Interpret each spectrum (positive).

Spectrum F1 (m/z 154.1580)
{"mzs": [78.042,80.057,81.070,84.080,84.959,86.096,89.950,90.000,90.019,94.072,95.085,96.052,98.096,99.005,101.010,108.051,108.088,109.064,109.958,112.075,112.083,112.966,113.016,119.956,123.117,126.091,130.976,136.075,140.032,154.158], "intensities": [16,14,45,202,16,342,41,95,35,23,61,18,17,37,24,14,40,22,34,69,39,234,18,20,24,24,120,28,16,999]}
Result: The ion is C10H20N+. Elutes at 3.5 min.

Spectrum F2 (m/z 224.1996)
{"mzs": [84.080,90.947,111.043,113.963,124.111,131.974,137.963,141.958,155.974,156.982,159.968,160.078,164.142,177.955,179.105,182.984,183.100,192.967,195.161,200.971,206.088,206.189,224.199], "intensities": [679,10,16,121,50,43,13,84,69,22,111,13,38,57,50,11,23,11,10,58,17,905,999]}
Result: Ion C14H26NO+, likely [M+H]+ of C14H25NO; structure open. Elutes at 3.6 min.
Fragment ions: m/z 224.199 C14H26NO+ (precursor); m/z 206.189 C14H24N+ (loss of H2O); m/z 164.142 C11H18N+ (loss of C3H8O); m/z 124.111 C8H14N+; m/z 84.080 C5H10N+

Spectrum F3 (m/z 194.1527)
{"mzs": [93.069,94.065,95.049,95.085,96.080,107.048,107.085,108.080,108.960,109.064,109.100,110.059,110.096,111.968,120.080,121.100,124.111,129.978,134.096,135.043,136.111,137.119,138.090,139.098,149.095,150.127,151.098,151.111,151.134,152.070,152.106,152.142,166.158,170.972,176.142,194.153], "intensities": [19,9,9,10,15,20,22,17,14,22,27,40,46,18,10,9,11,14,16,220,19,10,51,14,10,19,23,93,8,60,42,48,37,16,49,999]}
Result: Tentative composition C12H20NO+. This spectrum alone may not be enough to confirm it. Elutes at 3.6 min.
Fragment ions: m/z 194.153 C12H20NO+ (precursor); m/z 176.142 C12H18N+ (loss of H2O); m/z 166.158 C11H20N+ (loss of CO); m/z 152.142 C10H18N+ (loss of C2H2O); m/z 152.106 C9H14NO+ (loss of C3H6); m/z 151.111 C10H15O+ (loss of C2H5N); m/z 151.098 C9H13NO+•; m/z 150.127 C10H16N+ (loss of C2H4O); m/z 149.095 C10H13O+ (loss of C2H7N); m/z 138.090 C8H12NO+ (loss of C4H8); m/z 136.111 C9H14N+ (loss of C3H6O); m/z 134.096 C9H12N+ (loss of C3H8O); m/z 124.111 C8H14N+ (loss of C4H6O); m/z 121.100 C9H13+ (loss of C3H7NO); m/z 120.080 C8H10N+ (loss of C4H10O); m/z 110.096 C7H12N+ (loss of C5H8O); m/z 110.059 C6H8NO+ (loss of C6H12); m/z 109.100 C8H13+ (loss of C4H7NO); m/z 109.064 C7H9O+ (loss of C5H11N); m/z 108.080 C7H10N+ (loss of C5H10O); m/z 107.085 C8H11+ (loss of C4H9NO); m/z 107.048 C7H7O+ (loss of C5H13N); m/z 96.080 C6H10N+ (loss of C6H10O); m/z 95.085 C7H11+ (loss of C5H9NO); m/z 93.069 C7H9+

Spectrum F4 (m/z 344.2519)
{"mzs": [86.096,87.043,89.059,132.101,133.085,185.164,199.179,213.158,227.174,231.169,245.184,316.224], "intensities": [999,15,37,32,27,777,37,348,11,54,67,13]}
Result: [M+H]+ of C17H33N3O4; a weak lead is Val-Leu-Ile, CCC(C)C(NC(=O)C(CC(C)C)NC(=O)C(N)C(C)C)C(=O)O or something close to it. Class: Polypeptides. Elutes at 3.7 min.
Fragment ions: m/z 245.184 C12H25N2O3+ (loss of C5H9NO); m/z 231.169 C11H23N2O3+; m/z 213.158 C11H21N2O2+; m/z 185.164 C10H21N2O+; m/z 86.096 C5H12N+

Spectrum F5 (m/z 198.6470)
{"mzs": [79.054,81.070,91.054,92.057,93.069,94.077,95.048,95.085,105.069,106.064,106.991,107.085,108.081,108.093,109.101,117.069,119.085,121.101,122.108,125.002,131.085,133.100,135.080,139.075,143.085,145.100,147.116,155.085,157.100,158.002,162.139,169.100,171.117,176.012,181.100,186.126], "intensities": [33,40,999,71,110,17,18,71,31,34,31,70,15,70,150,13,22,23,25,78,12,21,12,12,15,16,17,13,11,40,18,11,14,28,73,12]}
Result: No annotation. Elutes at 3.7 min.

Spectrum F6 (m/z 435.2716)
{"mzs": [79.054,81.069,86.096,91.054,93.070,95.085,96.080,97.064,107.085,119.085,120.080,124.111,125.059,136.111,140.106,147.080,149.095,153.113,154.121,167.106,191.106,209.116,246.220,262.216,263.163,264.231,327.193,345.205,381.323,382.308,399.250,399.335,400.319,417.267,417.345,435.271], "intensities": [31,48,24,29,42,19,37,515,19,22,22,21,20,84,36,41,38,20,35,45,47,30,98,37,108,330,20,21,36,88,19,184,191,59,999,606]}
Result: Fragments with one fitting formula: 136.111 C9H14N+, 97.064 C6H9O+. Elutes at 3.8 min.

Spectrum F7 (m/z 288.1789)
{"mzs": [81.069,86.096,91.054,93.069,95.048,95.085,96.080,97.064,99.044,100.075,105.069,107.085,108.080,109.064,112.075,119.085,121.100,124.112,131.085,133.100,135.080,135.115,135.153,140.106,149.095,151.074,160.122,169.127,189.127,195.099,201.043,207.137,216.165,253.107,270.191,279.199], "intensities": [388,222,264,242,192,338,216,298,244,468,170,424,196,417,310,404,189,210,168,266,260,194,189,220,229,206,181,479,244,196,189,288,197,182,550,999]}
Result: Fragments with one fitting formula: 140.106 C8H14NO+, 133.100 C10H13+, 131.085 C10H11+, 121.100 C9H13+, 119.085 C9H11+, 112.075 C6H10NO+, 109.064 C7H9O+, 108.080 C7H10N+, 107.085 C8H11+, 105.069 C8H9+, 100.075 C5H10NO+, 99.044 C5H7O2+, 97.064 C6H9O+, 96.080 C6H10N+, 95.085 C7H11+, 95.048 C6H7O+, 93.069 C7H9+, 91.054 C7H7+, 86.096 C5H12N+, 81.069 C6H9+. Elutes at 3.9 min.

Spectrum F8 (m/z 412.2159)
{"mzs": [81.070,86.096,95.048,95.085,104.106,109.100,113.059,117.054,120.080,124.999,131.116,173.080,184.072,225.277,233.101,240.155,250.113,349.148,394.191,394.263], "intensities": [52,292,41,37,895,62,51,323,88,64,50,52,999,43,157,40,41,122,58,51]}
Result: Fragments with one fitting formula: 120.080 C8H10N+, 117.054 C5H9O3+, 113.059 C6H9O2+, 109.100 C8H13+, 104.106 C5H14NO+, 86.096 C5H12N+, 81.070 C6H9+. Elutes at 3.9 min.

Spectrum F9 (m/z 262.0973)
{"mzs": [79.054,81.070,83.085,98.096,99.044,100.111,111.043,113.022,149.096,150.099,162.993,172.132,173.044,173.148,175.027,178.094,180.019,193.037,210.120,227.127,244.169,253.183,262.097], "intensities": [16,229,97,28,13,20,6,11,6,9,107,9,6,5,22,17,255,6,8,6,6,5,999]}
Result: Ranked ion formulas (unconfirmed): C15H17ClNO+ (score 0.61, explains 65%). If C15H17ClNO+: fragments: 180.019 C9H7ClNO+, 162.993 C9H4ClO+, 98.096 C6H12N+, 83.085 C6H11+, 81.070 C6H9+, 79.054 C6H7+. Elutes at 4.2 min.

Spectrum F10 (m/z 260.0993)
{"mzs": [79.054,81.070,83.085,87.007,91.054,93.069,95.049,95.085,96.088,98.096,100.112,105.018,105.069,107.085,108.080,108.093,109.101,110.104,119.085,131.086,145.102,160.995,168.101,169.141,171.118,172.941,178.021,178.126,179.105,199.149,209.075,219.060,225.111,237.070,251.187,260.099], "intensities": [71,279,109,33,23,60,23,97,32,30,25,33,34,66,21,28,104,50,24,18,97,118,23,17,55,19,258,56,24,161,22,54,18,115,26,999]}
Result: Fragments with one fitting formula: 109.101 C8H13+, 108.080 C7H10N+, 107.085 C8H11+, 105.069 C8H9+, 98.096 C6H12N+, 95.085 C7H11+, 95.049 C6H7O+, 93.069 C7H9+, 91.054 C7H7+, 87.007 C3H3O3+, 83.085 C6H11+, 81.070 C6H9+, 79.054 C6H7+. Elutes at 4.2 min.

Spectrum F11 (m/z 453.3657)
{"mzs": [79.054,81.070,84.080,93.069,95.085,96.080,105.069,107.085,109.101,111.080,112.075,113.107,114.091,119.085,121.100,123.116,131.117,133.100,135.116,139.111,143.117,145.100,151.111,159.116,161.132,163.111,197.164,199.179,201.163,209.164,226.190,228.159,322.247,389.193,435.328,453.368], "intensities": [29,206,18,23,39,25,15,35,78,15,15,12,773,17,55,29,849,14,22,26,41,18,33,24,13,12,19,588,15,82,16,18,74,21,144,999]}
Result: Ion C26H49N2O4+, likely [M+H]+ of C26H48N2O4; structure open. Elutes at 4.2 min.
Fragment ions: m/z 453.368 C26H49N2O4+ (precursor); m/z 209.164 C12H21N2O+; m/z 199.179 C11H23N2O+; m/z 143.117 C7H15N2O+; m/z 131.117 C6H15N2O+; m/z 121.100 C9H13+; m/z 114.091 C6H12NO+; m/z 109.101 C8H13+; m/z 107.085 C8H11+; m/z 95.085 C7H11+; m/z 81.070 C6H9+

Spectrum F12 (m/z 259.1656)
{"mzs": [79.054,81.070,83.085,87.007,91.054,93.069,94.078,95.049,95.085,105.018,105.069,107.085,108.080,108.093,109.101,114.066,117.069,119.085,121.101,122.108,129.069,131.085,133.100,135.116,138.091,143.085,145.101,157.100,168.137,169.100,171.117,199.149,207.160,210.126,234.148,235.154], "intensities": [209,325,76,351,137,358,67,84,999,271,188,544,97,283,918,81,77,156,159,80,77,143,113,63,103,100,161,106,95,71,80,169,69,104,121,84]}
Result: Fragments with one fitting formula: 168.137 C10H18NO+, 135.116 C10H15+, 133.100 C10H13+, 121.101 C9H13+, 119.085 C9H11+, 109.101 C8H13+, 108.080 C7H10N+, 107.085 C8H11+, 105.069 C8H9+, 105.018 C3H5O4+, 95.085 C7H11+, 95.049 C6H7O+, 93.069 C7H9+, 91.054 C7H7+, 87.007 C3H3O3+, 83.085 C6H11+, 81.070 C6H9+, 79.054 C6H7+. Elutes at 4.2 min.

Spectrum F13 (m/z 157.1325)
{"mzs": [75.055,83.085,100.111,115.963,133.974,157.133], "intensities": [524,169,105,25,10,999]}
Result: Tentatively 1-cyclohexyl-3-methylurea, CNC(=O)NC1CCCCC1 (C8H16N2O, [M+H]+). Elutes at 4.3 min.
Fragment ions: m/z 157.133 C8H17N2O+ (precursor); m/z 100.111 C6H14N+ (loss of C2H3NO); m/z 83.085 C6H11+ (loss of C2H6N2O); m/z 75.055 C2H7N2O+ (loss of C6H10)
Possible structures for C8H16N2O [M+H]+ (probability): 1-cyclohexyl-3-methylurea, CNC(=O)NC1CCCCC1 (61%); not listed (39%)

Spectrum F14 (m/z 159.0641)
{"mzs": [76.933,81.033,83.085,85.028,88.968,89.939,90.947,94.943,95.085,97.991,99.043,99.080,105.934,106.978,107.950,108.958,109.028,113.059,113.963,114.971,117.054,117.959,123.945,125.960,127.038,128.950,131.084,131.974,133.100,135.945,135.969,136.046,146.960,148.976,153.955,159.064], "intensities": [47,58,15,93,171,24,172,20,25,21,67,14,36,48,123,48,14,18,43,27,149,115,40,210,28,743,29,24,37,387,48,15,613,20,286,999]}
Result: Likely inorganic or metal-containing ion. Elutes at 4.3 min.

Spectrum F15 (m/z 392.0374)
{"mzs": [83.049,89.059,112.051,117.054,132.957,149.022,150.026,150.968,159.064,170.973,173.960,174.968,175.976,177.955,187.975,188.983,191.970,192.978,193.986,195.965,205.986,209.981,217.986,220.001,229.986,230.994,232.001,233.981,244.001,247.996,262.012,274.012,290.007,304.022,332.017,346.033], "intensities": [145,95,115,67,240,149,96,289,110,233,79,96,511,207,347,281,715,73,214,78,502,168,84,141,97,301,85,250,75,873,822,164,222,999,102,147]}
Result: Likely iron adduct ion: FeC13H20O10+. Elutes at 4.3 min.

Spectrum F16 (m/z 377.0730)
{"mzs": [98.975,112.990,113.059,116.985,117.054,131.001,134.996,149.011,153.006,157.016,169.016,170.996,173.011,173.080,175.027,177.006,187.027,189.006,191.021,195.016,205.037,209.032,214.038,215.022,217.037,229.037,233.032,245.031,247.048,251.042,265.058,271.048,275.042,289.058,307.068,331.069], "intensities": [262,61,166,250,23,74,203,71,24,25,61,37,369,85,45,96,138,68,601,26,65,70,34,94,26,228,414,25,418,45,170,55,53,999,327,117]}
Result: Likely metal adduct ion. Elutes at 4.4 min.

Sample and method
Source given for the study: environmental samples
Instrument: Q Exactive
Setting: BEAST 2018 mesocosm experiment
Material: sea spray aerosol
Bloom: 3
Title: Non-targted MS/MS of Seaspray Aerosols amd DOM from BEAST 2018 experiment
